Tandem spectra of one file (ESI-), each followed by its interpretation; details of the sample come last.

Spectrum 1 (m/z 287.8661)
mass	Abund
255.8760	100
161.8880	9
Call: Likely inorganic or metal-containing ion. A better scan would help confirm this. Eluted at 34.8 min. CE 21.5.

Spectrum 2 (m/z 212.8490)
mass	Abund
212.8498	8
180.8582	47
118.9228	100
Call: Likely inorganic or metal-containing ion. The spectrum may be mixed. Eluted at 34.8 min. CE 21.5.

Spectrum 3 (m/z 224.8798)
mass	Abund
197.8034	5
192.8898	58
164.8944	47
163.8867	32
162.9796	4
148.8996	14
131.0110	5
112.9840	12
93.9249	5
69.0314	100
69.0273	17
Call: Likely inorganic or metal-containing ion. Eluted at 34.8 min. CE 21.5.

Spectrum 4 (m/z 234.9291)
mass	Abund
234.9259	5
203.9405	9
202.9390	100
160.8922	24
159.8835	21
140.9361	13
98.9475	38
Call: Likely inorganic or metal-containing ion. Eluted at 34.8 min. CE 21.5.

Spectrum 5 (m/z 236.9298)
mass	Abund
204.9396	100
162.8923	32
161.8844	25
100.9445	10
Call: Likely inorganic or metal-containing ion. Eluted at 34.8 min. CE 21.5.

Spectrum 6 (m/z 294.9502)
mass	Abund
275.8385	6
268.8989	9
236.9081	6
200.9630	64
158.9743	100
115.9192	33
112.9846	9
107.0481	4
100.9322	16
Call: Likely inorganic or metal-containing ion. Eluted at 34.8 min. CE 21.5.

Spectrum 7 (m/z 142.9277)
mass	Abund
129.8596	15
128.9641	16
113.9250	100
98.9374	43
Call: Likely inorganic or metal-containing ion. Eluted at 34.8 min. CE 21.5.

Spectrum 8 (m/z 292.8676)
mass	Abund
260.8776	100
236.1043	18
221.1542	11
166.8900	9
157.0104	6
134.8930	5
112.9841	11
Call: Likely inorganic or metal-containing ion. Eluted at 34.8 min. CE 21.5.

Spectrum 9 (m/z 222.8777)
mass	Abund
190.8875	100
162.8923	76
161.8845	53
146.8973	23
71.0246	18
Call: Likely inorganic or metal-containing ion. Eluted at 34.8 min. CE 21.5.

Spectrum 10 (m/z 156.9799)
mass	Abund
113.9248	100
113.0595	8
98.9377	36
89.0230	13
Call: Likely inorganic or metal-containing ion. Eluted at 34.8 min. CE 21.5.

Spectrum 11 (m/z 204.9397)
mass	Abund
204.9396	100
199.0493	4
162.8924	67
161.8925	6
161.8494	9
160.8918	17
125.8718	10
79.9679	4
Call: Likely inorganic or metal-containing ion. Eluted at 34.8 min. CE 21.5.

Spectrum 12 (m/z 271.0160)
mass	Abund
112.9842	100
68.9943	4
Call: Likely inorganic or metal-containing ion. Eluted at 34.8 min. CE 21.5.

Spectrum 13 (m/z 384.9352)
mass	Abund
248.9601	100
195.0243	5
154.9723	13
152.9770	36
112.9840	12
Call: Likely inorganic or metal-containing ion. Eluted at 34.9 min. CE 21.5.

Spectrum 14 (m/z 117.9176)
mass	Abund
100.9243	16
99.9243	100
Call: Likely inorganic or metal-containing ion. A better scan would help confirm this. The spectrum may be mixed. Eluted at 34.9 min. CE 21.5.

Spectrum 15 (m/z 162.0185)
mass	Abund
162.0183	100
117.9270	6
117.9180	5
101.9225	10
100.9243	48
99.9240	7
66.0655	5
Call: Likely inorganic or metal-containing ion. The spectrum may be mixed. Eluted at 34.9 min. CE 21.5.

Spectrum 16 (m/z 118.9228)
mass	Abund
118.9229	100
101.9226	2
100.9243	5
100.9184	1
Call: Likely inorganic or metal-containing ion. A better scan would help confirm this. Eluted at 34.9 min. CE 21.5.

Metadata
Sample origin: Solanum lycopersicum
Mass spectrometer: Thermo Q Exactive Plus Orbitrap
Strain: Moneymaker
Treatment: control (no waterlogging)
Extract: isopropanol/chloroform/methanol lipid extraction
Material: roots
Method: C30 reversed phase, negative mode
Sample: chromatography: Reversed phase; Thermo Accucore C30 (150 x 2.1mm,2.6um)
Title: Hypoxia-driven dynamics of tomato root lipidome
